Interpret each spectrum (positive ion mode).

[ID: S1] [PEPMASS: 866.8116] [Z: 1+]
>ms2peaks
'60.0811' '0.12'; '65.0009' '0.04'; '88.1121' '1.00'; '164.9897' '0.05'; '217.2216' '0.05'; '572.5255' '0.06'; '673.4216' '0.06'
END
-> Ion formula probably C54H106NO6+. The selected precursor is its M+2 isotope peak. RT 14.3 min. Collision energy 22.5.

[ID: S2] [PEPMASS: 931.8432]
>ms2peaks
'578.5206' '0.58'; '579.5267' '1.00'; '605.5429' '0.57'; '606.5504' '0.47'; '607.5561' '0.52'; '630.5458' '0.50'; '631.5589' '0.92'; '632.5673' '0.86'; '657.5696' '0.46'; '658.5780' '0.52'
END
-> The ion is C58H111N2O6+. This ion alone may not settle the call. RT 14.7 min. Collision energy 22.5.
Peak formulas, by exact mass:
  605.5429 C34H73N2O6+
  630.5458 C40H72NO4+
  631.5589 C36H75N2O6+
  657.5696 C42H75NO4+•
  658.5780 C42H76NO4+

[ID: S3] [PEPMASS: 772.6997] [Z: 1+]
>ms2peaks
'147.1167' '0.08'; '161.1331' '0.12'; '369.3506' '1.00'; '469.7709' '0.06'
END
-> Probably CE 26:5, C53H86O2, as [M+NH4]+. RT 14.9 min. Collision energy 22.5.
Peak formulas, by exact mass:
  147.1167 C11H15+
  161.1331 C12H17+
  369.3506 C27H45+

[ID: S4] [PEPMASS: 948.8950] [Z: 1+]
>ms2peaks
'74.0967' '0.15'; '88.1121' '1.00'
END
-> Ion formula probably C60H118NO6+. RT 15.0 min. Collision energy 22.5.

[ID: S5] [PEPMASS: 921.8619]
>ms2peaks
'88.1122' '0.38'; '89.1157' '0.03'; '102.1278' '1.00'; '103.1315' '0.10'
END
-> Ion formula probably C57H113N2O6+. This ion alone may not settle the call. The spectrum may be mixed. RT 14.4 min. Collision energy 22.5.
Peak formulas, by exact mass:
  88.1122 C5H14N+
  102.1278 C6H16N+

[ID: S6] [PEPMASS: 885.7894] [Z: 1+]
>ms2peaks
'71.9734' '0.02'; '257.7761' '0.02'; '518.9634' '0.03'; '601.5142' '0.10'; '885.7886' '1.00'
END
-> Ion formula probably C57H105O6+. This ion alone may not settle the call. RT 15.2 min. Collision energy 22.5.

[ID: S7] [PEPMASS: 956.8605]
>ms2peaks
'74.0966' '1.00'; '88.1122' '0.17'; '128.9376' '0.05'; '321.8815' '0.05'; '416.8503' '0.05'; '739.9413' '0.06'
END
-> By mass alone: 88.1122 C5H14N+, 74.0966 C4H12N+. Formula: undetermined. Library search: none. RT 14.4 min. Collision energy 22.5.

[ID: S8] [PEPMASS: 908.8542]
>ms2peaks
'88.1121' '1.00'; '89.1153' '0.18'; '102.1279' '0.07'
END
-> Ion formula probably C57H112NO6+. The selected precursor is its M+2 isotope peak. RT 14.4 min. Collision energy 22.5.

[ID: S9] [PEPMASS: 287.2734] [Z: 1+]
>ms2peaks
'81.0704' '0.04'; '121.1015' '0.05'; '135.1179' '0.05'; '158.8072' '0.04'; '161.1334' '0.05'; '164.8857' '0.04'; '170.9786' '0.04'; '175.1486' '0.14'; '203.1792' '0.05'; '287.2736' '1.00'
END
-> Ion formula probably C21H35+. RT 14.8 min. Collision energy 22.5.
Peak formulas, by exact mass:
  81.0704 C6H9+
  121.1015 C9H13+
  135.1179 C10H15+
  161.1334 C12H17+
  175.1486 C13H19+
  203.1792 C15H23+ (loss of C6H12)
  287.2736 C21H35+ (precursor)
Possible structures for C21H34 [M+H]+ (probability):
  C=C1CCC2(C)C(C3C(C)CCC13)C2(C)CCC=C(C)C: 22%
  C=C(CC)C1CC=C(CCC=C(C)CCC=C(C)C)CC1: 5%
  henicosa-3,6,9,12,15-pentaene, CCC=CCC=CCC=CCC=CCC=CCCCCC: 4%
  none of these: 69%

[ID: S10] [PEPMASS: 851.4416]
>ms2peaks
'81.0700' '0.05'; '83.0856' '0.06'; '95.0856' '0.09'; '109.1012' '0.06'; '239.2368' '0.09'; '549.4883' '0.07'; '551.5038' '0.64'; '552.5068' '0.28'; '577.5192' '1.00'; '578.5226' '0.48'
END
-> By mass alone: 109.1012 C8H13+, 95.0856 C7H11+, 83.0856 C6H11+, 81.0700 C6H9+. Formula: undetermined. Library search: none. The spectrum may be mixed. RT 14.6 min. Collision energy 22.5.

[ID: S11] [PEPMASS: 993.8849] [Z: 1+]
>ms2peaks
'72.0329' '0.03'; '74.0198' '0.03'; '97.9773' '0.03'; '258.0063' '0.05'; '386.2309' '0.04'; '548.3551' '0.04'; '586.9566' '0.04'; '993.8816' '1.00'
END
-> The ion is C63H118NaO6+. This ion alone may not settle the call. RT 15.7 min. Collision energy 22.5.

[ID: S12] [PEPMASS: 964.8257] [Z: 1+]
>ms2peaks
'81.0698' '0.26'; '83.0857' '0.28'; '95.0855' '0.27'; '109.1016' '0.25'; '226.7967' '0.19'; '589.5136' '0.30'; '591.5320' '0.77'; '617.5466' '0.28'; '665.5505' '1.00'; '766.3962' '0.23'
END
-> Ion formula probably C62H108NO6+. The selected precursor is its M+2 isotope peak. RT 14.3 min. Collision energy 22.5.

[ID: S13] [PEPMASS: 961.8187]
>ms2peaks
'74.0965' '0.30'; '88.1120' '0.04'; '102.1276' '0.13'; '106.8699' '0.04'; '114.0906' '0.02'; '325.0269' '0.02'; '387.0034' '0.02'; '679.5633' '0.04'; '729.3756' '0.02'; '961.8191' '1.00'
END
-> The ion is C61H110NaO6+. This ion alone may not settle the call. RT 15.0 min. Collision energy 22.5.

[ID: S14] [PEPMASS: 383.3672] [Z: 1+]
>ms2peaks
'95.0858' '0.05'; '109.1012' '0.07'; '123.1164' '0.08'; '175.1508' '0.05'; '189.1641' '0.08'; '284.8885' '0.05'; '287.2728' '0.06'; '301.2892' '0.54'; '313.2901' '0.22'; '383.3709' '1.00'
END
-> Ranked ion formulas (unconfirmed): C28H47+, score 0.84. Assuming C28H47+: assigned ions: 313.2901 C23H37+, 301.2892 C22H37+, 287.2728 C21H35+, 189.1641 C14H21+, 123.1164 C9H15+, 109.1012 C8H13+, 95.0858 C7H11+. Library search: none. RT 14.5 min. Collision energy 22.5.

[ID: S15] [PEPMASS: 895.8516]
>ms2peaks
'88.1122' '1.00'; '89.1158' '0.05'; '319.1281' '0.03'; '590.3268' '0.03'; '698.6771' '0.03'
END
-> Ion formula probably C56H112NO6+. The selected precursor is its M+1 isotope peak. RT 14.6 min. Collision energy 22.5.

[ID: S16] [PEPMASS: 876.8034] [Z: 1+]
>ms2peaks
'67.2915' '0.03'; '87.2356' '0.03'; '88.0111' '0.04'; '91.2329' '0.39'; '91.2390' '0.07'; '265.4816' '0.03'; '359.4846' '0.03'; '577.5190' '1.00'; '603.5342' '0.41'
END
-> Ion formula probably C55H106NO6+. RT 15.7 min. Collision energy 22.5.
Peak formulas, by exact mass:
  577.5190 C37H69O4+
  603.5342 C39H71O4+

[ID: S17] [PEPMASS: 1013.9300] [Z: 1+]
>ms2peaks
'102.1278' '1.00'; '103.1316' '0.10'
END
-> Ion formula probably C65H122NO6+. The selected precursor is its M+1 isotope peak. RT 14.7 min. Collision energy 22.5.

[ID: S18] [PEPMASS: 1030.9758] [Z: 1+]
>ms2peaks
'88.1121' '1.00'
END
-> Ion formula probably C66H128NO6+. RT 15.4 min. Collision energy 22.5.

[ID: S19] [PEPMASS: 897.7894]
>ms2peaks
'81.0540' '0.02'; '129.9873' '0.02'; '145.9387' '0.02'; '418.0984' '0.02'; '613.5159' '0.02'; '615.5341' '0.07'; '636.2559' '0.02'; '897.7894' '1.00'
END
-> Ion formula probably C58H105O6+. This scan alone may not settle the call. RT 15.0 min. Collision energy 22.5.

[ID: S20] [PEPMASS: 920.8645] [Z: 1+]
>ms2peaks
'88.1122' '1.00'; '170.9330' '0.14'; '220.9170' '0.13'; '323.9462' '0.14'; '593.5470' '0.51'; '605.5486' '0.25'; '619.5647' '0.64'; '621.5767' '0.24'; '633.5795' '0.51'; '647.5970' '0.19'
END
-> The ion is C58H114NO6+. Class: Glycerolipids. This scan alone may not settle the call. RT 15.2 min. Collision energy 22.5.
Peak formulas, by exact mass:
  593.5470 C38H73O4+
  605.5486 C39H73O4+
  619.5647 C40H75O4+
  633.5795 C41H77O4+
  647.5970 C42H79O4+

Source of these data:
Source: Homo sapiens
Mass spectrometer: Thermo Q Exactive Orbitrap
Sample: material: HepG2 cells; treatment: untreated control; time: 24 h; method: Reversed phase; Acquity CSH C18 (100 x 2.1mm, 1.7um); strain: HepG2
Title: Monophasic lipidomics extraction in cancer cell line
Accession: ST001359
